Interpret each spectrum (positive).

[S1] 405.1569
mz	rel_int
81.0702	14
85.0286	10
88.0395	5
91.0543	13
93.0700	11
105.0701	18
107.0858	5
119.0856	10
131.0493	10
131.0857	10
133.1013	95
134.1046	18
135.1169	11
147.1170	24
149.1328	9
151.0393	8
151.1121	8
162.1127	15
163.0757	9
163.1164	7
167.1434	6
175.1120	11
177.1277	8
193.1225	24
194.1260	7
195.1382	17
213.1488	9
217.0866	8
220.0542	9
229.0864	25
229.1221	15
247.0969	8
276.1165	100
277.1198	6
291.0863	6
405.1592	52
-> Low-mass fragments fit 167.1434 C11H19O+, 151.1121 C10H15O+, 149.1328 C11H17+, 147.1170 C11H15+, 135.1169 C10H15+, 133.1013 C10H13+, 131.0857 C10H11+, 119.0856 C9H11+, 105.0701 C8H9+, 93.0700 C7H9+, 91.0543 C7H7+, 88.0395 C3H6NO2+, 85.0286 C4H5O2+, 81.0702 C6H9+. No confident formula. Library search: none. It comes off at 188 s.

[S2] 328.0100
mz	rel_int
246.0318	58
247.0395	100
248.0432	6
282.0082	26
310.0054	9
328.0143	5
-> Ranked ion formulas (unconfirmed): C16H10NO3S2+, score 0.13. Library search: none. It comes off at 173 s.

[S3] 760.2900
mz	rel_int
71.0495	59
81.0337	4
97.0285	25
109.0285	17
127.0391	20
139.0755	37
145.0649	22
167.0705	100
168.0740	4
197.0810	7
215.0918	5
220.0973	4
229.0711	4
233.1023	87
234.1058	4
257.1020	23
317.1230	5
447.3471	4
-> Low-mass fragments fit 109.0285 C6H5O2+, 97.0285 C5H5O2+, 71.0495 C4H7O+. No confident formula. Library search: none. It comes off at 189 s.

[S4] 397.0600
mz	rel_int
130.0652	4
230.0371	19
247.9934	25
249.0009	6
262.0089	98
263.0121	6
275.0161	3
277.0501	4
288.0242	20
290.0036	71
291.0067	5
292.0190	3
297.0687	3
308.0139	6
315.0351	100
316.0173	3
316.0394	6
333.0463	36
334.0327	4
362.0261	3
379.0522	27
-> Ranked ion formulas (unconfirmed): C18H13N4O5S+, score 0.34. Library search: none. It comes off at 183 s.

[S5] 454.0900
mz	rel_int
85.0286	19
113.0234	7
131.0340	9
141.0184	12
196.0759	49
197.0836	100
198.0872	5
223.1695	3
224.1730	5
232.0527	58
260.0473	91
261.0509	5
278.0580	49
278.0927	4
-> Ion C20H21ClNO9+, likely [M+H]+ of C20H20ClNO9; structure open. Likely class: Organooxygen compounds. It comes off at 189 s.
Chance of each structure for C20H20ClNO9 [M+H]+: Cc1c(Cl)cc(O)cc1Nc1ccccc1C(=O)OC1OC(C(=O)O)C(O)C(O)C1O 0.21; Cc1c(Nc2ccccc2C(=O)OC2OC(C(=O)O)C(O)C(O)C2O)ccc(O)c1Cl 0.12; none of these 0.67
Peak assignments: 85.0286: C4H5O2+; 113.0234: C5H5O3+; 131.0340: C5H7O4+; 141.0184: C6H5O4+; 196.0759: C13H10NO+; 197.0836: C13H11NO+•; 232.0527: C13H11ClNO+; 260.0473: C14H11ClNO2+; 278.0580: C14H13ClNO3+

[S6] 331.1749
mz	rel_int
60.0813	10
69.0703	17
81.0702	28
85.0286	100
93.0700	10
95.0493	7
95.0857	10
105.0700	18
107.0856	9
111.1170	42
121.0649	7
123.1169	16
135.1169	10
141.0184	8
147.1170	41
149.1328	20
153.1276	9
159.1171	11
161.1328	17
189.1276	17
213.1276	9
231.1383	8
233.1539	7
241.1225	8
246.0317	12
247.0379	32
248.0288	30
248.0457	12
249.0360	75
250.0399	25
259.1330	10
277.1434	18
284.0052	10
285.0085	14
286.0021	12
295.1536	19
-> Ion formula probably C16H27O7+. It comes off at 174 s.
Chance of each structure for C16H26O7 [M+H]+: Picrocrocin, CC1=C(C=O)C(C)(C)CC(OC2OC(CO)C(O)C(O)C2O)C1 0.25; none of these 0.75
Peak assignments: 69.0703: C5H9+; 81.0702: C6H9+; 85.0286: C4H5O2+; 93.0700: C7H9+; 95.0493: C6H7O+; 95.0857: C7H11+; 105.0700: C8H9+; 107.0856: C8H11+; 111.1170: C8H15+; 121.0649: C8H9O+; 123.1169: C9H15+; 135.1169: C10H15+; 141.0184: C6H5O4+; 147.1170: C11H15+; 149.1328: C11H17+; 153.1276: C10H17O+; 159.1171: C12H15+; 161.1328: C12H17+; 189.1276: C13H17O+; 213.1276: C15H17O+; 231.1383: C15H19O2+; 233.1539: C15H21O2+; 241.1225: C16H17O2+; 259.1330: C16H19O3+; 277.1434: C16H21O4+; 295.1536: C16H23O5+

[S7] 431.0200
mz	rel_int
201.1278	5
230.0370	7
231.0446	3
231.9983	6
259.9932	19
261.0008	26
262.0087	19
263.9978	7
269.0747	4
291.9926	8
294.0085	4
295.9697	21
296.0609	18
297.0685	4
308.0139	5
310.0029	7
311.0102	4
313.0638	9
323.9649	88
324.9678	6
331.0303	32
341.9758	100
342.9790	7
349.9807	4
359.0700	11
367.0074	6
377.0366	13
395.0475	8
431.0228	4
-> Ranked ion formulas (unconfirmed): C13H16N2NaO9S2+, score 0.13. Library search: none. It comes off at 185 s.

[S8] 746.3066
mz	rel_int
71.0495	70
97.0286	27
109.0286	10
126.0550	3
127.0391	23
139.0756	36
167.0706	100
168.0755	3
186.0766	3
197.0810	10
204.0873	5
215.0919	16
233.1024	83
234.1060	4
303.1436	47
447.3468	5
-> Low-mass fragments fit 109.0286 C6H5O2+, 97.0286 C5H5O2+, 71.0495 C4H7O+. No confident formula. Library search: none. It comes off at 178 s.

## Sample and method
Source: Homo sapiens
Acquired on: Q Exactive
Preparation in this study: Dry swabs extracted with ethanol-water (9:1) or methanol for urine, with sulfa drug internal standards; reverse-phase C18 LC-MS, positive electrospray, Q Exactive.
Sample metadata: extract: methanol; clinical group: healthy; material: urine; method: C18 positive ESI, Q Exactive
Dataset: Amerindians UrbanizationGradient
MassIVE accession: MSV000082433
